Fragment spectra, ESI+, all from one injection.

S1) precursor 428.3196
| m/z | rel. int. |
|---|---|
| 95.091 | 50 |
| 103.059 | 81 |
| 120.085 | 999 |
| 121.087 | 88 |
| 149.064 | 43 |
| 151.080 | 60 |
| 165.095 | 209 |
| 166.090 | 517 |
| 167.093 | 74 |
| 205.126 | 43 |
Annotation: Composition C27H42NO3+; not identified further. This scan alone may not settle the call. Some main peaks are unassigned, so the spectrum may be mixed. Retention time: 8.1 min.

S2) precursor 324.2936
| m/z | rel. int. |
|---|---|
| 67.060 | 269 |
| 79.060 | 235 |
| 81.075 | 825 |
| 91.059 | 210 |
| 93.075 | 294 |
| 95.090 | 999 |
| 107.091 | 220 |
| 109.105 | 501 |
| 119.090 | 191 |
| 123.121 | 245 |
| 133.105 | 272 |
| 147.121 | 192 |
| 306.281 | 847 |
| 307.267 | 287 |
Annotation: Composition C20H38NO2+; not identified further. This scan alone may not settle the call. Some main peaks are unassigned, so the spectrum may be mixed. Retention time: 7.3 min.

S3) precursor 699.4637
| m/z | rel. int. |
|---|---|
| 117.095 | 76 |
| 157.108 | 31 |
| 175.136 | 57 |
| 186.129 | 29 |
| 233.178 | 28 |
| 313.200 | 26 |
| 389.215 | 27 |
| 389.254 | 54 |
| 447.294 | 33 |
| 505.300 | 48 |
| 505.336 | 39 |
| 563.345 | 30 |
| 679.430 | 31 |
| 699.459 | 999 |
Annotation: Unknown. Retention time: 8.7 min.

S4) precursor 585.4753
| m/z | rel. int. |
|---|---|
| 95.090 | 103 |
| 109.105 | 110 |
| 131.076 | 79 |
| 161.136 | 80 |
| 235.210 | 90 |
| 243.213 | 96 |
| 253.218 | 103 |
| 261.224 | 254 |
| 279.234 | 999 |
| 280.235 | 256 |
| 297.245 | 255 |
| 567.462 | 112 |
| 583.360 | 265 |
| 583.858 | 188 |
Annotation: Best ion formula, uncertain: C34H65O7+. Retention time: 7.5 min.
Annotated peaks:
- 243.213 = C18H27+
- 253.218 = C16H29O2+
- 261.224 = C18H29O+
- 279.234 = C18H31O2+
- 297.245 = C18H33O3+
- 567.462 = C34H63O6+ (loss of H2O)

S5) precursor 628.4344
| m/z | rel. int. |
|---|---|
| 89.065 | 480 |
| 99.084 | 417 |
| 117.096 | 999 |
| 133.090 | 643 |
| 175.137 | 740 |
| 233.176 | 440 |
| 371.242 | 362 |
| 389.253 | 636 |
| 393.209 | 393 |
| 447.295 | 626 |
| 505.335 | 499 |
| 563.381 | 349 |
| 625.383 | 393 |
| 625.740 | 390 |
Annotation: Reads as siloxane background ion. This scan alone may not settle the call. (p = 0.93). Retention time: 9.0 min.

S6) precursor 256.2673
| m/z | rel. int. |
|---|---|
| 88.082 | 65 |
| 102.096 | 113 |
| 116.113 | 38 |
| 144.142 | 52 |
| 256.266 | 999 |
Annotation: Best ion formula, uncertain: C16H34NO+. This scan alone may not settle the call. Retention time: 7.9 min.

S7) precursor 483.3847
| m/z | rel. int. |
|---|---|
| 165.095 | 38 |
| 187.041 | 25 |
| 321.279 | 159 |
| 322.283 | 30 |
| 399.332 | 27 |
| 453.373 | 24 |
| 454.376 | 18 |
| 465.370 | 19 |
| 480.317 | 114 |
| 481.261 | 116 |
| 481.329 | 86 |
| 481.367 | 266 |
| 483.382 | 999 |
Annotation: Best ion formula, uncertain: C30H52NaO3+. This scan alone may not settle the call. Retention time: 8.2 min.

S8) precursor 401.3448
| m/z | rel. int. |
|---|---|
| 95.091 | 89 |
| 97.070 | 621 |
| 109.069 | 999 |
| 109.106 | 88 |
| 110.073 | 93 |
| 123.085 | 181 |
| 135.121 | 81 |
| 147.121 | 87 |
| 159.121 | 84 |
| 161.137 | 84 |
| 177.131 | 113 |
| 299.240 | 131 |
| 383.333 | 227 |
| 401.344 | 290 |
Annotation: Ion C27H45O2+, likely [M+H]+ of C27H44O2; structure open. Some main peaks are unassigned, so the spectrum may be mixed. Retention time: 8.2 min.

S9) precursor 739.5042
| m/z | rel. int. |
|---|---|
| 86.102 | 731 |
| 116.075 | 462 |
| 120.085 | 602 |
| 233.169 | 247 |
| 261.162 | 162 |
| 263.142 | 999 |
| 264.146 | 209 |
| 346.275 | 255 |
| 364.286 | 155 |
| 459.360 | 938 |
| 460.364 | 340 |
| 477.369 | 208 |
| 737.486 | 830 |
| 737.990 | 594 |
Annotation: Best ion formula, uncertain: C42H67N4O7+. This scan alone may not settle the call. Retention time: 7.9 min.

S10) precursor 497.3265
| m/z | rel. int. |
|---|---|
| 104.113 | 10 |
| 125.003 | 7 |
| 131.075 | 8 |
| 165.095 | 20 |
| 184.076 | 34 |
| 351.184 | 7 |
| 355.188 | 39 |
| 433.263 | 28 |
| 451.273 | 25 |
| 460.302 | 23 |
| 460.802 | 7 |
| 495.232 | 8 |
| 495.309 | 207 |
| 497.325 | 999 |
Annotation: Best ion formula, uncertain: C29H46NaO5+. This scan alone may not settle the call. Retention time: 7.1 min.

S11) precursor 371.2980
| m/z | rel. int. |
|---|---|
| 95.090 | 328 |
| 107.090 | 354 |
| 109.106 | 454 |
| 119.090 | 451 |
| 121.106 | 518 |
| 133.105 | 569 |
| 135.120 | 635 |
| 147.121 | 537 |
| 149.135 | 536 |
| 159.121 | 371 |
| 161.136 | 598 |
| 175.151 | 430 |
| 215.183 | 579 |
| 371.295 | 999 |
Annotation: Best ion formula, uncertain: C25H39O2+. This scan alone may not settle the call. Some main peaks are unassigned, so the spectrum may be mixed. Retention time: 7.1 min.

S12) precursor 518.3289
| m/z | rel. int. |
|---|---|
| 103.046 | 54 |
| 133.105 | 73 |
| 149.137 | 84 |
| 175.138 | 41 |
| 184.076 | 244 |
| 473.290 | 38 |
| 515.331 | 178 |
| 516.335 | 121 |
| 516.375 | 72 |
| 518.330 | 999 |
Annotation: Best ion formula, uncertain: C26H49NO7P+. Retention time: 7.2 min.

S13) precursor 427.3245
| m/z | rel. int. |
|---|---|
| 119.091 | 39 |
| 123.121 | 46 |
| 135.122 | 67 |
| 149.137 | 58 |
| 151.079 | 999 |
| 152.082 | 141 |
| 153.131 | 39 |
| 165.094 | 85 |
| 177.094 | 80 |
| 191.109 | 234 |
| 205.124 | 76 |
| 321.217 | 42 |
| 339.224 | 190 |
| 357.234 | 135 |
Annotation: Best ion formula, uncertain: C28H43O3+. Some main peaks are unassigned, so the spectrum may be mixed. Retention time: 7.3 min.

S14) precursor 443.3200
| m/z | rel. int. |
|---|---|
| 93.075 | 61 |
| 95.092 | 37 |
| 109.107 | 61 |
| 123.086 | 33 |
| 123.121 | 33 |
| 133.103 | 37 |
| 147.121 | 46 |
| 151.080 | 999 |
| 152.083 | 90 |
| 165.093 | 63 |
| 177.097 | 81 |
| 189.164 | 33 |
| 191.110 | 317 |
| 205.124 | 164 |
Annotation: Best ion formula, uncertain: C28H43O4+. This scan alone may not settle the call. Some main peaks are unassigned, so the spectrum may be mixed. Retention time: 7.9 min.

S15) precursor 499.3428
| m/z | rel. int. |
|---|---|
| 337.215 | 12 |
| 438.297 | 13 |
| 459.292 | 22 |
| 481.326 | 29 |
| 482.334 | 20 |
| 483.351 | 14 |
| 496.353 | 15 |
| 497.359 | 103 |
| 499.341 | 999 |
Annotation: Best ion formula, uncertain: C29H48NaO5+. This scan alone may not settle the call. Retention time: 8.1 min.

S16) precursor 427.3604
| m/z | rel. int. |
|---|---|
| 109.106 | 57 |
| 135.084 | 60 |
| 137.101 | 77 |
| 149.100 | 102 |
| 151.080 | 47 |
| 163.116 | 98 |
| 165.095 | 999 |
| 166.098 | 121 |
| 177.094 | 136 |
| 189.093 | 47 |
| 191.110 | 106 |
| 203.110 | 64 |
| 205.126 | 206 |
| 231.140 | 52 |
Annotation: Composition C29H47O2+; not identified further. This scan alone may not settle the call. Some main peaks are unassigned, so the spectrum may be mixed. Retention time: 8.3 min.

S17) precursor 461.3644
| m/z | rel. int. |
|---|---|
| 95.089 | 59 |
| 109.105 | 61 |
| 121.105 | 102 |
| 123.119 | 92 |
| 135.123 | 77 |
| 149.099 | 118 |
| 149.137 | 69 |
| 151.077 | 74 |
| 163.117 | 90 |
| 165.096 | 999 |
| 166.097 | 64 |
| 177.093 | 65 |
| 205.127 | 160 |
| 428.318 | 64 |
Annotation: Composition C29H49O4+; not identified further. This scan alone may not settle the call. Some main peaks are unassigned, so the spectrum may be mixed. Retention time: 7.4 min.

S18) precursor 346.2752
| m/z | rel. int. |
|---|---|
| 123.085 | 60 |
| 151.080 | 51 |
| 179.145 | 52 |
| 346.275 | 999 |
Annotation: Best ion formula, uncertain: C22H36NO2+. This scan alone may not settle the call. Retention time: 7.3 min.

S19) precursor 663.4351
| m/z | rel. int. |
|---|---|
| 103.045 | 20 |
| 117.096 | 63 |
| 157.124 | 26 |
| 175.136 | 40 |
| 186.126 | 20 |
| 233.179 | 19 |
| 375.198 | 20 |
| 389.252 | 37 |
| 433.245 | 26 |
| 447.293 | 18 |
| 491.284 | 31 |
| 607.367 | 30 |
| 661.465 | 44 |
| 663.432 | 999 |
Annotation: Losses from the precursor: C4H8 to 607.367. Retention time: 8.2 min.

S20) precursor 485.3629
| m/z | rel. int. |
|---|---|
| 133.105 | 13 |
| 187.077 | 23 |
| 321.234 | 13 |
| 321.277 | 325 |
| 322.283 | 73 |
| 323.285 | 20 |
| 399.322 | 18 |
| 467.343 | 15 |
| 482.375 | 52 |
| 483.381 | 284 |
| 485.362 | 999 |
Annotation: Composition C29H50NaO4+; not identified further. This ion alone may not settle the call. Retention time: 8.1 min.

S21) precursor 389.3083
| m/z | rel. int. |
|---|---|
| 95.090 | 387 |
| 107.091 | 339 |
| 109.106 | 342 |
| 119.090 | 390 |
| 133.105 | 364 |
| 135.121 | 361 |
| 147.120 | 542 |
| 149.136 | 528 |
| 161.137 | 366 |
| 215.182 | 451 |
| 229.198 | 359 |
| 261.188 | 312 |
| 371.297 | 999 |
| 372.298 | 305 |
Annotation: Composition C25H41O3+; not identified further. This scan alone may not settle the call. Some main peaks are unassigned, so the spectrum may be mixed. Retention time: 7.1 min.

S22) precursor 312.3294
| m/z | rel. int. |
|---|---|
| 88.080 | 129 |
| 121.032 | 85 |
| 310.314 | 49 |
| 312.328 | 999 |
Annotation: Best ion formula, uncertain: C20H42NO+. Retention time: 8.9 min.

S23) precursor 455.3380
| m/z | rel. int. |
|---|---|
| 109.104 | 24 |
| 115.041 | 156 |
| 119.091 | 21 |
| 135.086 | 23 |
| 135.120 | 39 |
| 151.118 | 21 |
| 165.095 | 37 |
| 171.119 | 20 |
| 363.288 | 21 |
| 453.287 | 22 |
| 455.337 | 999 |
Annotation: Best ion formula, uncertain: C24H48NaO6+. Retention time: 7.4 min.

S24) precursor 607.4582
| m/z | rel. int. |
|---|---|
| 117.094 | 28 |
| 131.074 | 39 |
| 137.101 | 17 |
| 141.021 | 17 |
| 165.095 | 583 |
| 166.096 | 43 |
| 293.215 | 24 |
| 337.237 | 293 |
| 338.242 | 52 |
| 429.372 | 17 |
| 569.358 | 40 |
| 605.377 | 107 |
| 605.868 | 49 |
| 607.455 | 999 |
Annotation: Best ion formula, uncertain: C34H64NaO7+. This scan alone may not settle the call. Retention time: 7.5 min.

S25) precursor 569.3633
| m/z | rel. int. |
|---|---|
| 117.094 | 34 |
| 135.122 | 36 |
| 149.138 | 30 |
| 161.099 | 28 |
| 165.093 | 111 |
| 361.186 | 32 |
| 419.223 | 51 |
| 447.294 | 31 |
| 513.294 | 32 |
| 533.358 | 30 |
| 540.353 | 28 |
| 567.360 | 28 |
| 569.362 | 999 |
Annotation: Best ion formula, uncertain: C33H49N2O6+. Retention time: 7.4 min.

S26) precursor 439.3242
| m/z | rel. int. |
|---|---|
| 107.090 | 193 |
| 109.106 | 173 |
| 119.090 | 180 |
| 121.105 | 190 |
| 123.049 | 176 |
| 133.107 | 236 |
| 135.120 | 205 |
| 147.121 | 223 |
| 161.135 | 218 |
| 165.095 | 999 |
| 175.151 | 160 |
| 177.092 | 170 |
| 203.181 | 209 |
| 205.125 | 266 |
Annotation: Unknown. Retention time: 7.7 min.

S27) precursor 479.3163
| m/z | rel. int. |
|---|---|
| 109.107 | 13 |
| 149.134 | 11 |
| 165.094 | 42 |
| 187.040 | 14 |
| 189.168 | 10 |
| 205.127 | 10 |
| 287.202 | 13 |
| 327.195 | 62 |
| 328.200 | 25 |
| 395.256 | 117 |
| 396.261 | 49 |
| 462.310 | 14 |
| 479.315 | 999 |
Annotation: Ion C29H44NaO4+, likely [M+Na]+ of C29H44O4; structure open. (p = 0.77). Retention time: 7.7 min.
Annotated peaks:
- 149.134 = C11H17+
- 187.040 = C11H7O3+
- 395.256 = C24H36NaO3+ (loss of C5H8O)
- 479.315 = precursor
Possible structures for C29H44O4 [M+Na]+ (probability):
- CC(C)=CC(O)C(O)C(C)=CCCC(C)=CCCC1(C)CCc2c(C)c(O)c(C)c(C)c2O1 (in silico): 8%
- CC(=CCCC(C)=CCCC1(C)CCc2c(C)c(O)c(C)c(C)c2O1)CCC=C(CO)CO: 4%
- none of these: 88%

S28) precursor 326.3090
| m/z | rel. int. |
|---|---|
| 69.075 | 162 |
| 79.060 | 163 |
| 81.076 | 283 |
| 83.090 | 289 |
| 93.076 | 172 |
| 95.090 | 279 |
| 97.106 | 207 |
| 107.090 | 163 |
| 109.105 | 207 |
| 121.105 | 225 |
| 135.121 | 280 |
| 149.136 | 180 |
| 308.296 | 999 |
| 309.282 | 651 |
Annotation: Ion C20H40NO2+, likely [M+H]+ of C20H39NO2; structure open. Some main peaks are unassigned, so the spectrum may be mixed. Retention time: 7.7 min.

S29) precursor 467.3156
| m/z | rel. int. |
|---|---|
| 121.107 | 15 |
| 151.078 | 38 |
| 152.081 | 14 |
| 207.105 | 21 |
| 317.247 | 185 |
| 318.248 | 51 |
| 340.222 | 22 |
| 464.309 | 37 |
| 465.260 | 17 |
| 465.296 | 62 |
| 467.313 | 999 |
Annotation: Best ion formula, uncertain: C28H44NaO4+. This scan alone may not settle the call. Retention time: 7.3 min.

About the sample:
Organism: Mus musculus
Mass spectrometer: impact
Health: healthy
Treatment: uninfected control
Infection phase: pre
Material: feces
Latitude and longitude as deposited: 32.84 N, 117.26 W
Extract: 50% methanol
Time: day 0 post-infection
Method: LC-MS C18 positive ESI, maXis Impact
Tags: Chagas, fecal, Trypanosoma cruzi
